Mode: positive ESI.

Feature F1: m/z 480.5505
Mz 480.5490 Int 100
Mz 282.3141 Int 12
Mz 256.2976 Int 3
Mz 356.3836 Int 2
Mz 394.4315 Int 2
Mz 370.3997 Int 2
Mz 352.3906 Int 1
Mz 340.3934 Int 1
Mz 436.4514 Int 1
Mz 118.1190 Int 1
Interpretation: Best ion formula, uncertain: C33H70N+. tR 636 s.

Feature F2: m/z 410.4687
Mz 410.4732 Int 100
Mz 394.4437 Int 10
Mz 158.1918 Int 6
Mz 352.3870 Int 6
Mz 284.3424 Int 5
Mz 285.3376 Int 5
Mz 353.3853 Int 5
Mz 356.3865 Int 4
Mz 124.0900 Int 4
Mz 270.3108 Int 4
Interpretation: Best ion formula, uncertain: C28H60N+. This scan alone may not settle the call. tR 639 s.

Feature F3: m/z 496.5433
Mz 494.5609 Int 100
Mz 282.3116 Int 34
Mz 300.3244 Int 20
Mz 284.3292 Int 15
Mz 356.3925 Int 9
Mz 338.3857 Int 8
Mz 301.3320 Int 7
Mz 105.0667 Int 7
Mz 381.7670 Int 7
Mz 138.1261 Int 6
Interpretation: Best ion formula, uncertain: C33H70NO+. This scan alone may not settle the call. Much of the strong signal is not assigned to this ion. tR 641 s.

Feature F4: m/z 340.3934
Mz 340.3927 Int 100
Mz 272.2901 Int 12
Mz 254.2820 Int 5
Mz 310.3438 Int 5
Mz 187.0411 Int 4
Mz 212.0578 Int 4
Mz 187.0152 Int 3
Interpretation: Best ion formula, uncertain: C23H50N+. This scan alone may not settle the call. tR 642 s.

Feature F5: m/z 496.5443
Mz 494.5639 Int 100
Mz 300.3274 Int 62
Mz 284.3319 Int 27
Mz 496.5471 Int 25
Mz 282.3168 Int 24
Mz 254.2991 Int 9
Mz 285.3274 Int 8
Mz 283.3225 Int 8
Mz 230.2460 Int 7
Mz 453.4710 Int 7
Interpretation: Main product ions: 300.3274 C19H42NO+, 284.3319 C19H42N+, 282.3168 C19H40N+. Best ion formula, uncertain: C33H70NO+. Confidence 0.67. tR 643 s.
Chance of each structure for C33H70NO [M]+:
- CCCCCCCCCCCCCC[N+](C)(CCCCCCCCCCCCCC)CC(O)CC (in silico) (5%)
- CCCCCCCCCCCCCCC[N+](C)(CCCCCCCCCCCCCC)CC(C)O (in silico) (3%)
- CCCCCCCCCCCCCCCC(O)C[N+](C)(C)CCCCCCCCCCCCCC (in silico) (3%)
- not listed (89%)

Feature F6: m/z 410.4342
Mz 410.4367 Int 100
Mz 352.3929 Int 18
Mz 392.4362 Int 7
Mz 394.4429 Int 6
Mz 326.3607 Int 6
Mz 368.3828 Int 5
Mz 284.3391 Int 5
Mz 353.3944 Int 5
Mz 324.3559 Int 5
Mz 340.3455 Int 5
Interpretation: Best ion formula, uncertain: C27H56NO+. This scan alone may not settle the call. tR 644 s.

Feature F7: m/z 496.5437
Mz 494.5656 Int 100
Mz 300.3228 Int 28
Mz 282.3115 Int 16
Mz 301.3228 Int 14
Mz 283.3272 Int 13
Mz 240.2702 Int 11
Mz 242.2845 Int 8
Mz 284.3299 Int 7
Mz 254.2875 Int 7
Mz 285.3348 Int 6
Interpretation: Ion formula C33H70NO+; adduct and structure open. This scan alone may not settle the call. Much of the strong signal is not assigned to this ion. tR 644 s.

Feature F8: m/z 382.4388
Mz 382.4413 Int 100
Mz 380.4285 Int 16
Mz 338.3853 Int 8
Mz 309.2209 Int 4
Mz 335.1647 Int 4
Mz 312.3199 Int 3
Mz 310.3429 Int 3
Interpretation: Best ion formula, uncertain: C26H56N+. tR 648 s.

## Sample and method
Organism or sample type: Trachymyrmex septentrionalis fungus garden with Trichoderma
Instrument: impact
Preparation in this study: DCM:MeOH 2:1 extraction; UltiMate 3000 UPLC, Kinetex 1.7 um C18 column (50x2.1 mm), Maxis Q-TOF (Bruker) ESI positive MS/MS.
Extract: dichloromethane-methanol 2:1
Material: fungus garden
Treatment: Trichoderma sp. JKS1921
Study: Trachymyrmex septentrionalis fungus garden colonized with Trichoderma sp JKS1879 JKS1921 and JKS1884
